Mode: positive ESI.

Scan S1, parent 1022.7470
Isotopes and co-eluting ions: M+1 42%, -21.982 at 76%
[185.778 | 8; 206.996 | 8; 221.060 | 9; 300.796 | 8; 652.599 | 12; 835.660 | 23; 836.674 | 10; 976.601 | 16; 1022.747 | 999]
The ion is C56H105NNaO13+. This ion alone may not settle the call. Eluted at 8.4 min. Collision energy 21.

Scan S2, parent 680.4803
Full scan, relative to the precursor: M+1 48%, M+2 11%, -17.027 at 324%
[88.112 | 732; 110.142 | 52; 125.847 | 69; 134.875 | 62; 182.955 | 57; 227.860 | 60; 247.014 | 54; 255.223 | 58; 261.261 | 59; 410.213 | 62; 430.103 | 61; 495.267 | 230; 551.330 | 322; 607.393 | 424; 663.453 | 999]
Best ion formula, uncertain: C42H67NO4P+. Eluted at 8.1 min. Collision energy 21.
Peaks:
  495.267 = C30H40O4P+
  607.393 = C38H56O4P+ (C4H11N lost)
  663.453 = C42H64O4P+ (NH3 lost)

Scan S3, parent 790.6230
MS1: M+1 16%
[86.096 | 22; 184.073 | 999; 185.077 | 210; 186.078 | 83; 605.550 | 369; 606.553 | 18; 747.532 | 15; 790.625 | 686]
Tentatively the lipid PC 36:1 (C44H86NO8P, [M+H]+). The selected precursor is its M+2 isotope peak. Eluted at 8.3 min. Collision energy 21.

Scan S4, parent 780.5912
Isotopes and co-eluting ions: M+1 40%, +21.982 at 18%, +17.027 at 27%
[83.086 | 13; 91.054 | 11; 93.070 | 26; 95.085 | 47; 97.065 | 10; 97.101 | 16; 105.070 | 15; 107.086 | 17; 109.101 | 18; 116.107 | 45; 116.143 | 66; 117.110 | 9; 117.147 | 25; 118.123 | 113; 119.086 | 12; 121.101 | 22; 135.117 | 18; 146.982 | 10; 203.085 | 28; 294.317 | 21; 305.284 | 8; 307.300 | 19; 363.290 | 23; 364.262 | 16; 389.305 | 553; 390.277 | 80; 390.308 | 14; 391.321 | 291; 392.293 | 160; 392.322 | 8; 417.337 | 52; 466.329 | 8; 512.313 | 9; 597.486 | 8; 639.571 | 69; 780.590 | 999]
C45H83NO7P+; most likely C45H82NO7P as [M+H]+. No structure assigned. Likely class: Glycerophospholipids. This scan alone may not settle the call. Eluted at 8.2 min. Collision energy 21.
Peaks:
  93.070 = C7H9+
  95.085 = C7H11+
  116.107 = C6H14NO+
  116.143 = C7H18N+
  118.123 = C6H16NO+
  203.085 = C16H11+
  363.290 = C23H39O3+
  389.305 = C25H41O3+
  390.277 = C20H41NO4P+
  391.321 = C25H43O3+
  392.293 = C20H43NO4P+
  417.337 = C27H45O3+
  639.571 = C43H75O3+
  780.590 = C45H83NO7P+ (precursor)

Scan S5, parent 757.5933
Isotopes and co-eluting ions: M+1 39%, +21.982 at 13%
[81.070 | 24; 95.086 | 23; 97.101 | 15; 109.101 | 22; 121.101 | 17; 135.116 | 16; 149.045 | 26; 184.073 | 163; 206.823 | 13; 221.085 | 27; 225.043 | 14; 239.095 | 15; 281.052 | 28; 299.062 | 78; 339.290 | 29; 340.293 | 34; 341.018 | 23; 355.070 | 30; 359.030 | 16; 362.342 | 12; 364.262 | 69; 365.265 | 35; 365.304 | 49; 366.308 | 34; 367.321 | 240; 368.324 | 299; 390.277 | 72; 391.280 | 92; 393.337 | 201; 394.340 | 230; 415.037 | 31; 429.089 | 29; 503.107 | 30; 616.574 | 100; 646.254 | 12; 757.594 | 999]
The ion is C43H83NO7P+. The selected precursor is its M+1 isotope peak. Eluted at 8.3 min. Collision energy 21.

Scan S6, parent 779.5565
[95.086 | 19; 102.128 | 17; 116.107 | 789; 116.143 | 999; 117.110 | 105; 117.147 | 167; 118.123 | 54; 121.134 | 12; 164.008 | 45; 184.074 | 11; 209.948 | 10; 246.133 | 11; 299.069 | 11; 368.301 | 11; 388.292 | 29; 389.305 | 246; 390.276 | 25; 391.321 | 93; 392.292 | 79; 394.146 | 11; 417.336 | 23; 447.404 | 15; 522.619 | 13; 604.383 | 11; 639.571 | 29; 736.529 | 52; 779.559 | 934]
No annotation. The spectrum may be mixed. Eluted at 8.2 min. Collision energy 21.

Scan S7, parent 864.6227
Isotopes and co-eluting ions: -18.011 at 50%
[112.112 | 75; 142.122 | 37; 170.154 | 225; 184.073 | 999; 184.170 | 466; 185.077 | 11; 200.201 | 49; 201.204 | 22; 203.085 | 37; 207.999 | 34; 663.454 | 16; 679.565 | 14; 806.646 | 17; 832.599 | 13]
Not annotated. Eluted at 8.2 min. Collision energy 21.

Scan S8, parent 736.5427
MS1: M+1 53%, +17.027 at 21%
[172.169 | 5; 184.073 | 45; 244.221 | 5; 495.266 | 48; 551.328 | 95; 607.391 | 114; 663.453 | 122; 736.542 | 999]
Tentative formulas, best first: C46H75NO4P+ (score 0.38, explains 95%). Eluted at 8.3 min. Collision energy 21.

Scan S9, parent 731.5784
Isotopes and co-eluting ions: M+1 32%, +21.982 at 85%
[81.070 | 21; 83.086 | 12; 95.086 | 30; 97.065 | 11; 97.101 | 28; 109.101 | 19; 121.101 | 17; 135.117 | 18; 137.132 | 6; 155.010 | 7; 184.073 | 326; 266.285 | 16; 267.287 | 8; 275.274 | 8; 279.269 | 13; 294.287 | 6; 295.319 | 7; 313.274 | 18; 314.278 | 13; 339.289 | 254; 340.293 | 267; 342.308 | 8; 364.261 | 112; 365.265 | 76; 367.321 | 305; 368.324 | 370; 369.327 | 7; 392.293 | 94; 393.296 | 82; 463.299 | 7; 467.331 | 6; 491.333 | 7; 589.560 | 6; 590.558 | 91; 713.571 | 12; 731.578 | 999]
The ion is C41H81NO7P+. Likely class: Glycerophospholipids. The selected precursor is its M+1 isotope peak. Eluted at 8.1 min. Collision energy 21.

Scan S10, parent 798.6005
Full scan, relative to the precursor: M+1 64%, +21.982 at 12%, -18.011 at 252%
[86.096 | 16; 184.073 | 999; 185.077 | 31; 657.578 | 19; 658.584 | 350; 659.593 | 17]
Best ion formula, uncertain: C45H85NO8P+. Likely class: Glycerophospholipids. Eluted at 8.2 min. Collision energy 21.
Peaks:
  184.073 = C5H15NO4P+

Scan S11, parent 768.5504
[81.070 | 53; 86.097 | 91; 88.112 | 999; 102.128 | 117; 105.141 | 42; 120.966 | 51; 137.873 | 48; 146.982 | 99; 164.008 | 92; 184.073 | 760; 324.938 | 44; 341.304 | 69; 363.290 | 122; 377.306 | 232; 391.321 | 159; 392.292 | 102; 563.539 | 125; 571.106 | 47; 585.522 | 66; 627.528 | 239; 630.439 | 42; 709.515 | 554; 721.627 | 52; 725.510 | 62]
Best ion formula, uncertain: C41H80NNaO8P+. This spectrum alone may not be enough to confirm it. The spectrum may be mixed. Eluted at 8.4 min. Collision energy 21.
Peaks:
  81.070 = C6H9+
  86.097 = C5H12N+
  88.112 = C5H14N+
  102.128 = C6H16N+
  146.982 = C2H5NaO4P+
  164.008 = C2H8NNaO4P+
  341.304 = C21H41O3+
  363.290 = C23H39O3+
  391.321 = C25H43O3+
  563.539 = C37H71O3+
  585.522 = C37H70NaO3+
  725.510 = C39H75NaO8P+ (C2H5N lost)

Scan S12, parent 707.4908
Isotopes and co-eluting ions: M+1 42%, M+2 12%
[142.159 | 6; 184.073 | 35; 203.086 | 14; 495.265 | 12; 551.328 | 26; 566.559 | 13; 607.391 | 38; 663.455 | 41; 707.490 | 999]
Tentative formulas, best first: C43H68N2O4P+ (score 0.19, explains 90%). Eluted at 8.2 min. Collision energy 21.

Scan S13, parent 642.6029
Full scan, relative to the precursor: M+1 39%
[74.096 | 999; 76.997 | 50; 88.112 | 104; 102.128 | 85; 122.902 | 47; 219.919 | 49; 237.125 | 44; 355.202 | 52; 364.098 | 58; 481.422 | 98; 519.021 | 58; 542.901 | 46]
Tentative formulas, best first: C39H80NO5+ (score 0.65, explains 43%). Eluted at 8.5 min. Collision energy 21.

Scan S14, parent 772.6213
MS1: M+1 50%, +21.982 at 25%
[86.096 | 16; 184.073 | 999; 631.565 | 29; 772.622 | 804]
C44H87NO7P+; most likely C44H86NO7P as [M+H]+. No structure assigned. Likely class: Glycerophospholipids. Eluted at 8.3 min. Collision energy 21.
Peaks:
  184.073 = C5H15NO4P+
  772.622 = C44H87NO7P+ (precursor)

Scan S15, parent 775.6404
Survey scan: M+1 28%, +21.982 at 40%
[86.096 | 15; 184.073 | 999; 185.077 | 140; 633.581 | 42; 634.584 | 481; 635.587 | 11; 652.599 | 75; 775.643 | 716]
Probably PC O-36:1, C44H88NO7P, as [M+H]+. The selected precursor is its M+1 isotope peak. Eluted at 8.4 min. Collision energy 21.

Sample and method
Organism: Homo sapiens; human cytomegalovirus
MS platform: Thermo Orbitrap Exploris 240
Method: positive mode, reversed phase C18
Dose: 100 ug/mL
Treatment: HCMV infection with phosphonoacetic acid
Material: cultured primary fibroblast cells
Strain: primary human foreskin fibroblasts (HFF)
Time: 72 hours post infection
Study: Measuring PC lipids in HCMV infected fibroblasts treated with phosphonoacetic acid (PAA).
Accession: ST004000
